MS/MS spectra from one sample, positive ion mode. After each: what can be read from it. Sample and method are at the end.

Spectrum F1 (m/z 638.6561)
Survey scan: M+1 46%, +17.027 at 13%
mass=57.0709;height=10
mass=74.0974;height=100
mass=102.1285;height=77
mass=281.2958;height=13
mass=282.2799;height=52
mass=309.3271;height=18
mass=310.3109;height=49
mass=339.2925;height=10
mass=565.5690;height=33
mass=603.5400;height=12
Fragments with one fitting formula: 102.1285 C6H16N+, 74.0974 C4H12N+. Retention time: 400 s. Energy setting: 40.

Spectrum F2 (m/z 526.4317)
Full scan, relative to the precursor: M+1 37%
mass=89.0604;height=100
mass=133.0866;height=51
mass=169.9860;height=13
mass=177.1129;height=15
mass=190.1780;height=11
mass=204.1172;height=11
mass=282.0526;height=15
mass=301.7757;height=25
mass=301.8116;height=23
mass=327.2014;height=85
Best ion formula, uncertain: C27H60NO8+. A better scan would help confirm this. Retention time: 406 s. Energy setting: 40.

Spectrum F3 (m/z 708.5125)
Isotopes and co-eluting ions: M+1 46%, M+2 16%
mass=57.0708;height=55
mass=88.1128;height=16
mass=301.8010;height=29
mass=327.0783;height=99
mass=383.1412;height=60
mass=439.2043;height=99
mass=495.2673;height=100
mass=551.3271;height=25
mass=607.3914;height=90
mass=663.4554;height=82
Fragments with one fitting formula: 88.1128 C5H14N+. Retention time: 402 s. Energy setting: 40.

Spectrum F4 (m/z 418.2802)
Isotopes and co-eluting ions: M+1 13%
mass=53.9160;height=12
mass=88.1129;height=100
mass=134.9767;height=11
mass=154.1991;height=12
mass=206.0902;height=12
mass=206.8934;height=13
Formula candidates: C21H40NO7+ (score 0.26, explains 37%). Fragments with one fitting formula: 88.1129 C5H14N+. Retention time: 392 s. Energy setting: 40.

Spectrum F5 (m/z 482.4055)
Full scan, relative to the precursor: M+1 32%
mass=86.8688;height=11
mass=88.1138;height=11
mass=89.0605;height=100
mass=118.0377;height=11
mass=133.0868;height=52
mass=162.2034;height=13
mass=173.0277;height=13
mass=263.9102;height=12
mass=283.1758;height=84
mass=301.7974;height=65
Likely formula C25H52O7 ([M+NH4]+, ion C25H56NO7+). Retention time: 409 s. Energy setting: 40.

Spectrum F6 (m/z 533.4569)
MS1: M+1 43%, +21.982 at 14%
mass=57.0708;height=100 C4H9+
mass=179.1069;height=38 C11H15O2+
mass=185.1505;height=9
mass=263.1666;height=11 C16H23O3+
mass=301.8027;height=9
Best ion formula, uncertain: C34H61O4+. (p = 0.73). Retention time: 408 s. Energy setting: 40.

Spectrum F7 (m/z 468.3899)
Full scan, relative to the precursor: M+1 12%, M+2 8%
mass=68.9224;height=15
mass=89.0607;height=100
mass=126.8678;height=14
mass=133.0866;height=33
mass=150.1079;height=16
mass=216.2691;height=17
mass=283.1772;height=52 C12H27O7+
mass=301.7803;height=21
mass=301.8111;height=18
Best ion formula, uncertain: C24H54NO7+. This spectrum alone may not be enough to confirm it. (p = 0.82). Retention time: 422 s. Energy setting: 40.
Structure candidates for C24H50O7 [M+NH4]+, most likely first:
- CCCCCCCCCCOCC(C)OCC(C)OCCOCCOCCOCCO (in silico), p=11%
- something else, p=89%

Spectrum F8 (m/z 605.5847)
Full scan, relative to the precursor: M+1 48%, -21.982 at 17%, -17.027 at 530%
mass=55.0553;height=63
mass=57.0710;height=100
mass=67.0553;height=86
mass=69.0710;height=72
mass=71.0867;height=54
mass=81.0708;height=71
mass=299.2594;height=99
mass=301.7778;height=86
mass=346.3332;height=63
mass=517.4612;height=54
Fragments with one fitting formula: 81.0708 C6H9+. Retention time: 400 s. Energy setting: 40.

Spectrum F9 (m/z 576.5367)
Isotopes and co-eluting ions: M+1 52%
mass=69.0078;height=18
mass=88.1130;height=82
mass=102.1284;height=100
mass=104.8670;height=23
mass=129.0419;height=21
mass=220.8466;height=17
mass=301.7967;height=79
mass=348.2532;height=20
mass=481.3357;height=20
Fragments with one fitting formula: 102.1284 C6H16N+, 88.1130 C5H14N+. Retention time: 418 s. Energy setting: 40.

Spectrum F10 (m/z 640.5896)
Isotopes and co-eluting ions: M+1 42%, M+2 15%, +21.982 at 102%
mass=55.0555;height=23 C4H7+
mass=57.0708;height=33 C4H9+
mass=95.0868;height=27 C7H11+
mass=102.1287;height=60
mass=103.1321;height=25
mass=301.7941;height=100
mass=339.2910;height=46 C21H39O3+
mass=341.3067;height=65 C21H41O3+
mass=556.2936;height=22
mass=605.5474;height=64
The ion is C39H78NO5+. Class: Glycerolipids. (p = 0.99). Retention time: 419 s. Energy setting: 40.

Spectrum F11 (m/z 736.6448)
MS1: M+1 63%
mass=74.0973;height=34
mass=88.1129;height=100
Best ion formula, uncertain: C45H86NO6+. (p = 0.71). Retention time: 414 s. Energy setting: 40.

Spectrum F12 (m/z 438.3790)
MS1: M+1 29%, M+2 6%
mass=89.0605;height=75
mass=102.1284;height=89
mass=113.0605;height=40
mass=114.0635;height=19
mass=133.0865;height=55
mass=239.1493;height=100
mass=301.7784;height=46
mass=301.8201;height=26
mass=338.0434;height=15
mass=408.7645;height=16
Best ion formula, uncertain: C23H52NO6+. Retention time: 421 s. Energy setting: 40.

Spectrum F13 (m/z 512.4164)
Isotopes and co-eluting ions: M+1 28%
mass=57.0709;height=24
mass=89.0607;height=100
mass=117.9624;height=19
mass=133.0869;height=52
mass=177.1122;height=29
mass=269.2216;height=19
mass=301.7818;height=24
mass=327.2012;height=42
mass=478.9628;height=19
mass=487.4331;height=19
Best ion formula, uncertain: C26H58NO8+. This spectrum alone may not be enough to confirm it. Retention time: 410 s. Energy setting: 40.

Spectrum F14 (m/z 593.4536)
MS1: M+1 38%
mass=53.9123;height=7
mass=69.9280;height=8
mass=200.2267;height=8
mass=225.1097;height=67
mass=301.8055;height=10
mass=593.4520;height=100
Formula candidates: C34H61N2O6+ (score 0.08, explains 56%). Retention time: 415 s. Energy setting: 40.

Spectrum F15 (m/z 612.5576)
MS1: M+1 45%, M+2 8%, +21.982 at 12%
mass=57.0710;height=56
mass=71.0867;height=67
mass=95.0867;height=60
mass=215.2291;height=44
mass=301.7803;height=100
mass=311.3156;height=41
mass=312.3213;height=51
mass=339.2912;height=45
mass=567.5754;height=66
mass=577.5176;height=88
Best ion formula, uncertain: C37H74NO5+. A better scan would help confirm this. Retention time: 399 s. Energy setting: 40.

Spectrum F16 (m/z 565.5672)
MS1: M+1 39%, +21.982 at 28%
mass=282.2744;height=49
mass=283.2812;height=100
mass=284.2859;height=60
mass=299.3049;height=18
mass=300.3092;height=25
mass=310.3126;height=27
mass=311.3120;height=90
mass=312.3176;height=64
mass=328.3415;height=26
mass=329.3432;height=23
The ion is C36H73N2O2+. Some main peaks are unassigned, so the spectrum may be mixed. Retention time: 403 s. Energy setting: 40.

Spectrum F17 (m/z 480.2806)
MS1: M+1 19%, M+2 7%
mass=69.0343;height=10 C4H5O+
mass=79.0573;height=6
mass=113.0603;height=100 C6H9O2+
mass=128.1234;height=5
mass=153.0707;height=4
mass=176.1329;height=5
mass=250.1925;height=4
mass=294.0435;height=4
mass=301.7803;height=10
mass=385.8983;height=4
Best ion formula, uncertain: C22H42NO10+. A better scan would help confirm this. (p = 0.72). Retention time: 409 s. Energy setting: 40.
Structure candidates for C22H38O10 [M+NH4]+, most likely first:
- C=C(C)C(=O)OCCOCCOCCOCCOCCOCCOCCOC(=O)C(=C)C, p=9%
- CCC1CC(O)C(OC2CC(O)C(OC3CC(O)C(OC(C)=O)C(C)O3)C(C)O2)C(C)O1, p=4%
- C=C(C)C(=O)OCCOC(C)OCCOCCOCCOC(C)OCCOC(=O)C(=C)C, p=3%
- something else, p=84%

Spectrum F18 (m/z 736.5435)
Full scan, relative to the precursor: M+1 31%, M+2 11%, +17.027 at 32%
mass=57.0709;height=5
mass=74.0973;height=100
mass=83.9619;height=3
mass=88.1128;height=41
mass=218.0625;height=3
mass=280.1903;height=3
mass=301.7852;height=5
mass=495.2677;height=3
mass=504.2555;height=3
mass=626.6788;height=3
Fragments with one fitting formula: 88.1128 C5H14N+, 74.0973 C4H12N+. Retention time: 409 s. Energy setting: 40.

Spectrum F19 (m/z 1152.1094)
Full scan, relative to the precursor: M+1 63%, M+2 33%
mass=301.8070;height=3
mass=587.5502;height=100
The ion is C72H144N4NaO4+. This ion alone may not settle the call. Some main peaks are unassigned, so the spectrum may be mixed. Retention time: 401 s. Energy setting: 40.

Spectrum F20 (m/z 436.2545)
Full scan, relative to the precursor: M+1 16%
mass=69.0344;height=10 C4H5O+
mass=113.0603;height=100 C6H9O2+
mass=301.7779;height=4
mass=301.8185;height=2
Tentatively C=C(C)C(=O)OCCOCCOCCOCCOCCOCCOC(=O)C(=C)C (C20H34O9, [M+NH4]+). Class: Carboxylic acids and derivatives. (p = 0.68). Retention time: 427 s. Energy setting: 40.
Structure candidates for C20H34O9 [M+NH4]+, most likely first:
- C=C(C)C(=O)OCCOCCOCCOCCOCCOCCOC(=O)C(=C)C, p=68%
- something else, p=32%

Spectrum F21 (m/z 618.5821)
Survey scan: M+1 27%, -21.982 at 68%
mass=60.0373;height=10
mass=71.0867;height=16 C5H11+
mass=88.1129;height=100 C5H14N+
mass=90.9466;height=11
mass=102.1284;height=19 C6H16N+
mass=116.8520;height=13
mass=301.8080;height=32
mass=346.7058;height=12
mass=527.5078;height=12
mass=587.5336;height=14
Best ion formula, uncertain: C40H76NO3+. (p = 0.57). Retention time: 417 s. Energy setting: 40.

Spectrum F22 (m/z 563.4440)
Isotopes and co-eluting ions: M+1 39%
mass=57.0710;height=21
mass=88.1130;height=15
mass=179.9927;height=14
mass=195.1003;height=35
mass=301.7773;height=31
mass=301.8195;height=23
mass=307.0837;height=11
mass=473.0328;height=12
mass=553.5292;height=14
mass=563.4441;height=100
Best ion formula, uncertain: C36H60NaO3+. This ion alone may not settle the call. Retention time: 393 s. Energy setting: 40.

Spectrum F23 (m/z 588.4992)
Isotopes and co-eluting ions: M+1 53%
mass=81.0709;height=16 C6H9+
mass=83.0867;height=20 C6H11+
mass=95.0866;height=29 C7H11+
mass=105.0706;height=16 C8H9+
mass=135.1184;height=14 C10H15+
mass=147.1177;height=22 C11H15+
mass=161.1330;height=15 C12H17+
mass=255.2338;height=15 C16H31O2+
mass=301.8037;height=27
mass=369.3530;height=100 C27H45+
Likely formula C37H62O4 ([M+NH4]+, ion C37H66NO4+). (p = 0.72). Retention time: 415 s. Energy setting: 40.
Structure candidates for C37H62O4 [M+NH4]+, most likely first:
- CC(C)CCCC(C)C1CCC2C3CC=C4CC(OC(=O)CCCCCCCCC(=O)O)CCC4(C)C3CCC12C, p=35%
- CCOCOC1CCC2(C)C(=CCC3C2CCC2(C)C(C(C)CCC(=O)OC4CCC(C(C)(C)C)CC4)CCC32)C1, p=9%
- COCC(=O)CC(CC(C)C)C(=O)OC1CCC2(C)C(=CCC3C2CCC2(C)C(C(C)CCCC(C)C)CCC32)C1, p=8%
- CCC(C)C(=O)OCCCCC(=O)OC1CCC2(C)C(=CCC3C2CCC2(C)C(C(C)CCCC(C)C)CCC32)C1, p=6%
- CC(C)CCCC(C)C1CCC2C3CC=C4CC(OCC5(C)C(C)(C)OC(=O)OC5(C)C)CCC4(C)C3CCC12C, p=4%
- something else, p=38%

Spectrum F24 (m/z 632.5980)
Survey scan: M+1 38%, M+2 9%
mass=57.0707;height=7 C4H9+
mass=81.0706;height=4
mass=85.1020;height=28 C6H13+
mass=88.1127;height=5 C5H14N+
mass=89.8763;height=4
mass=102.1285;height=100 C6H16N+
mass=264.2676;height=9
mass=301.7652;height=4
mass=301.8029;height=11
mass=561.0220;height=4
Best ion formula, uncertain: C41H78NO3+. (p = 0.60). Retention time: 414 s. Energy setting: 40.

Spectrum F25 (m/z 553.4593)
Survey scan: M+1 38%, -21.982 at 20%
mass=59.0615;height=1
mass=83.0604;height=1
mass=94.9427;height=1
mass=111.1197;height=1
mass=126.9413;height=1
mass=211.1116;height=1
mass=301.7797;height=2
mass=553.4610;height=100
The ion is C35H62NaO3+. This ion alone may not settle the call. Retention time: 417 s. Energy setting: 40.

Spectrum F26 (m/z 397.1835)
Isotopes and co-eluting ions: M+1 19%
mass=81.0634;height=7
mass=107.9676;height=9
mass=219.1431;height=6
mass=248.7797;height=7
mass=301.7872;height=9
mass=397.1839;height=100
The ion is C18H30NaO8+. This ion alone may not settle the call. Retention time: 411 s. Energy setting: 40.

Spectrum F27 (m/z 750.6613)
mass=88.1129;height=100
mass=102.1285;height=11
Best ion formula, uncertain: C46H88NO6+. Class: Glycerolipids. (p = 0.85) The spectrum may be mixed. Retention time: 414 s. Energy setting: 40.

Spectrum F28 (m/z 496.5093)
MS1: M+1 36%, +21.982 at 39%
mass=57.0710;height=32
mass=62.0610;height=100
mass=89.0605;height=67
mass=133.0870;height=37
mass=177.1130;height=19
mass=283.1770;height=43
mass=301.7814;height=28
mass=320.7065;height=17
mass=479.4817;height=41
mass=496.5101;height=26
Likely formula C32H65NO2 ([M+H]+, ion C32H66NO2+). Retention time: 392 s. Energy setting: 40.

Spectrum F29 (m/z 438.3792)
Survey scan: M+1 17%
mass=54.0288;height=13
mass=89.0605;height=65
mass=92.8617;height=16
mass=102.1284;height=100
mass=113.0606;height=23 C6H9O2+
mass=133.0863;height=48
mass=189.9273;height=14
mass=203.0160;height=13
mass=239.1491;height=94
mass=301.7789;height=25
Best ion formula, uncertain: C23H52NO6+. Class: Organooxygen compounds. (p = 0.75). Retention time: 399 s. Energy setting: 40.

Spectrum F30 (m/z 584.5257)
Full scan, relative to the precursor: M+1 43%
mass=57.0711;height=41 C4H9+
mass=73.9905;height=30
mass=85.1027;height=39 C6H13+
mass=89.0609;height=100
mass=133.0859;height=44
mass=177.1152;height=37 C11H15NO+•
mass=371.2283;height=54
mass=500.5472;height=31
mass=525.5474;height=33
mass=549.4957;height=42
Best ion formula, uncertain: C35H70NO5+. This spectrum alone may not be enough to confirm it. (p = 0.70). Retention time: 420 s. Energy setting: 40.

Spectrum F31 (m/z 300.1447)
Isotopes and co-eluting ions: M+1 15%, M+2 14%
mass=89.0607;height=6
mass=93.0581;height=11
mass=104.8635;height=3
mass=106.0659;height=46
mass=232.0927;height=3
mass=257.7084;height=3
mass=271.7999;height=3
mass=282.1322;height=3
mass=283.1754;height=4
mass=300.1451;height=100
Formula candidates: C14H22NO6+ (score 0.87, explains 54%). The first would be C14H21NO6 as [M+H]+. If C14H22NO6+: fragments: 106.0659 C7H8N+, 89.0607 C4H9O2+. Retention time: 407 s. Energy setting: 40.

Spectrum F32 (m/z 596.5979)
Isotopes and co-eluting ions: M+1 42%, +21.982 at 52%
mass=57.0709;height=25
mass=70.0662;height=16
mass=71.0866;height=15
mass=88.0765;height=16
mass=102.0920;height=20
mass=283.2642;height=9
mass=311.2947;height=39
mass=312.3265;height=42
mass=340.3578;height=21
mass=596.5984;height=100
Best ion formula, uncertain: C38H78NO3+. This spectrum alone may not be enough to confirm it. Retention time: 416 s. Energy setting: 40.

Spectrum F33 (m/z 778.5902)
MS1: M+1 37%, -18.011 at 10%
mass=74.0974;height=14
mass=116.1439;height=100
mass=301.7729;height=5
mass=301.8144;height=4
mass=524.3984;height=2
Fragments with one fitting formula: 116.1439 C7H18N+, 74.0974 C4H12N+. Retention time: 427 s. Energy setting: 40.

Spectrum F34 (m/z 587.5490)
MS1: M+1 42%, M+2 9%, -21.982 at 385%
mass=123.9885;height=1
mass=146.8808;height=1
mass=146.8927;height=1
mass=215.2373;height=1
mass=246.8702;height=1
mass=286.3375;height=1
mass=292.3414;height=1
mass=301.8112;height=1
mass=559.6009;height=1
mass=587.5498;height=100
The ion is C36H72N2NaO2+. This ion alone may not settle the call. Retention time: 401 s. Energy setting: 40.

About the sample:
Mass spectrometer: Thermo Q Exactive HF hybrid Orbitrap
Run type: blank
Study: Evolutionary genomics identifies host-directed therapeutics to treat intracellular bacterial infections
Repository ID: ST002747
